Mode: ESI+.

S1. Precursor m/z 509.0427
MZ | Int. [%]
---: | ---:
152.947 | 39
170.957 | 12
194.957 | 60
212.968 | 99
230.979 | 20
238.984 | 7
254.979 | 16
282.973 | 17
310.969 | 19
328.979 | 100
Likely inorganic or metal-containing ion. Confidence 0.80. Observed at 0.7 min.

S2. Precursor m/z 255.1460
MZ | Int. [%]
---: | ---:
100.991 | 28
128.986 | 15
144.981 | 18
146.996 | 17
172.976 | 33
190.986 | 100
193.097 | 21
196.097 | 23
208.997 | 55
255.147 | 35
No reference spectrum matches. No formula scored well. Observed at 1.0 min.

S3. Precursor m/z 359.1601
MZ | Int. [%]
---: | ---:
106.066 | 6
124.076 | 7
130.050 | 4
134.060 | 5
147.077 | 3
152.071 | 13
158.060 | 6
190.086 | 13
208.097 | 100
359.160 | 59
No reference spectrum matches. No formula scored well. Fragments with one fitting formula: 158.060 C10H8NO+, 152.071 C8H10NO2+, 124.076 C7H10NO+, 106.066 C7H8N+. Observed at 1.0 min.

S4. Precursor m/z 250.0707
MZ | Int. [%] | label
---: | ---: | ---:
135.044 | 6 | C8H7O2+
161.023 | 4 | 
163.039 | 4 | 
173.023 | 21 | 
191.034 | 11 | C10H7O4+ (loss of C2H5NO)
208.944 | 3 | 
209.044 | 100 | C10H9O5+ (loss of C2H3N)
226.924 | 2 | 
250.070 | 8 | C12H12NO5+ (precursor)
Best ion formula, uncertain: C12H12NO5+. Confidence 0.57. Observed at 1.0 min.

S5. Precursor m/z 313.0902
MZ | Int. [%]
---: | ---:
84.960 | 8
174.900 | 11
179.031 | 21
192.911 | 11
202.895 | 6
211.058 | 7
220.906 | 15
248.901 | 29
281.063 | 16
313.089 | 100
Ion C12H18NaO8+, likely [M+Na]+ of C12H18O8; structure open. Observed at 1.8 min.

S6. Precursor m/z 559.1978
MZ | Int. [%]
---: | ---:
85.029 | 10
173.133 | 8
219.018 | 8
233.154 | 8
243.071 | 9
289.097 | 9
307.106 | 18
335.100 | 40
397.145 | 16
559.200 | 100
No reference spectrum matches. Ranked ion formulas (unconfirmed): C23H36N4O8PS+, score 0.08. Fragments with one fitting formula: 173.133 C13H17+, 85.029 C4H5O2+. Observed at 3.0 min.

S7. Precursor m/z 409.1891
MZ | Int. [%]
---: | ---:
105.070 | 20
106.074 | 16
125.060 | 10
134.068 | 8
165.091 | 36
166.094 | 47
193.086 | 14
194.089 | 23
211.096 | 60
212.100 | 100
Best ion formula, uncertain: C17H30NO10+. What was isolated is the M+1 isotope of that ion. Observed at 3.2 min.

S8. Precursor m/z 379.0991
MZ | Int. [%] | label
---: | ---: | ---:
135.117 | 7 | C10H15+
191.070 | 21 | C11H11O3+
199.036 | 17 | C10H8NaO3+
217.158 | 5 | 
231.063 | 24 | C11H12NaO4+
250.049 | 17 | C12H10O6+•
293.098 | 9 | 
309.028 | 5 | 
335.110 | 55 | 
379.100 | 100 | C16H20NaO9+ (precursor)
Best ion formula, uncertain: C16H20NaO9+. Another ion of the same compound would help confirm this. Confidence 0.60. Observed at 3.3 min.

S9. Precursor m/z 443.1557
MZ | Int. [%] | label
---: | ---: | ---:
99.045 | 7 | C5H7O2+
117.055 | 27 | C5H9O3+
192.042 | 9 | 
193.050 | 7 | C10H9O4+
205.049 | 14 | 
207.065 | 100 | C11H11O4+
210.052 | 19 | C10H10O5+•
225.075 | 23 | 
263.091 | 8 | C14H15O5+
281.102 | 21 | C14H17O6+
Best ion formula, uncertain: C20H27O11+. Another ion of the same compound would help confirm this. Confidence 0.61. Observed at 3.6 min.

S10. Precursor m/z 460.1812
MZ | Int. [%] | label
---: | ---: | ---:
103.039 | 11 | C4H7O3+
117.055 | 33 | C5H9O3+
157.086 | 11 | C8H13O3+
175.039 | 11 | C10H7O3+
201.076 | 10 | C9H13O5+
207.065 | 100 | C11H11O4+
210.053 | 13 | C10H10O5+•
225.075 | 29 | C11H13O5+
263.091 | 13 | C14H15O5+
281.102 | 36 | 
Ion C20H30NO11+, likely [M+NH4]+ of C20H26O11; structure open. Confidence 0.75. Observed at 3.6 min.

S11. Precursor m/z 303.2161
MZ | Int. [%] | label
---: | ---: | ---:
81.070 | 89 | C6H9+
87.045 | 30 | C4H7O2+
93.070 | 27 | C7H9+
95.086 | 84 | C7H11+
107.086 | 30 | C8H11+
109.101 | 54 | C8H13+
121.101 | 100 | C9H13+
133.101 | 30 | C10H13+
137.060 | 37 | C8H9O2+
203.179 | 59 | C15H23+
Ion C16H31O5+, likely [M+H]+ of C16H30O5; structure open. Confidence 0.85. Observed at 3.6 min.

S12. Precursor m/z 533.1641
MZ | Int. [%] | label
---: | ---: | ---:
77.034 | 3 | 
215.068 | 4 | C11H12NaO3+
339.085 | 4 | C17H16NaO6+
355.116 | 9 | C18H20NaO6+
367.080 | 13 | C18H16NaO7+
399.105 | 46 | C19H20NaO8+
415.782 | 3 | 
489.172 | 5 | 
501.134 | 10 | 
533.164 | 100 | C24H30NaO12+ (precursor)
Best ion formula, uncertain: C24H30NaO12+. Confidence 0.79. Observed at 4.1 min.

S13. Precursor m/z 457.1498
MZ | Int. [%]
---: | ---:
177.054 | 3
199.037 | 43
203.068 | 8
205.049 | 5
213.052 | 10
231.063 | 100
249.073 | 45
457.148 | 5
Best ion formula, uncertain: C24H25O9+. Another ion of the same compound would help confirm this. Much of the strong signal is not assigned to this ion. Observed at 4.6 min.

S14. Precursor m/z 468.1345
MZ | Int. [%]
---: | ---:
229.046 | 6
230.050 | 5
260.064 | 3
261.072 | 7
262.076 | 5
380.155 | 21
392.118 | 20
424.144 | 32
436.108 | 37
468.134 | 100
Best ion formula, uncertain: C23H24NaO9+. What was isolated is the M+1 isotope of that ion. Observed at 5.2 min.

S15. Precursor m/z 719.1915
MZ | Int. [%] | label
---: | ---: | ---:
228.040 | 5 | 
229.047 | 89 | C11H10NaO4+
244.033 | 10 | 
245.042 | 55 | C11H10NaO5+
259.057 | 3 | 
260.065 | 100 | C12H13NaO5+•
261.074 | 5 | C12H14NaO5+
433.092 | 4 | C24H17O8+
481.110 | 15 | 
719.197 | 15 | C35H36NaO15+ (precursor)
Ion C35H36NaO15+, likely [M+Na]+ of C35H36O15; structure open. Another ion of the same compound would help confirm this. Confidence 0.73. Observed at 5.2 min.

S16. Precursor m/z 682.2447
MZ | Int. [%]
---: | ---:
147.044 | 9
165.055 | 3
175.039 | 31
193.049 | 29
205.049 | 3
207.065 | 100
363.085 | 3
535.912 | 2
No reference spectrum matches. No formula scored well. Observed at 5.7 min.

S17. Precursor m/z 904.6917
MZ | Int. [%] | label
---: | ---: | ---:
85.102 | 10 | C6H13+
87.045 | 16 | C4H7O2+
89.060 | 100 | C4H9O2+
117.091 | 9 | C6H13O2+
133.085 | 29 | C6H13O3+
180.784 | 6 | 
319.899 | 6 | 
426.442 | 7 | 
616.319 | 6 | 
775.540 | 7 | 
Ion C46H98NO15+, likely [M+NH4]+ of C46H94O15; structure open. Confidence 0.84. Observed at 10.6 min.
Structure candidates for C46H94O15 [M+NH4]+, most likely first: CCCCCCCCCCCCCCCCCCOCCOCCOCCOCCOCCOCCOCCOCCOCCOCCOCCOCCOCCOCCO, p=0.48; other, p=0.52

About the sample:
Sample origin: Stachytarpheta cayennensis
Mass spectrometer: Q Exactive
Extract: methanol-water (4:1)
Latitude and longitude as deposited: 21.62 N, 158.02 W
Method: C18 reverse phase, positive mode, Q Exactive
Material: plant
Dataset: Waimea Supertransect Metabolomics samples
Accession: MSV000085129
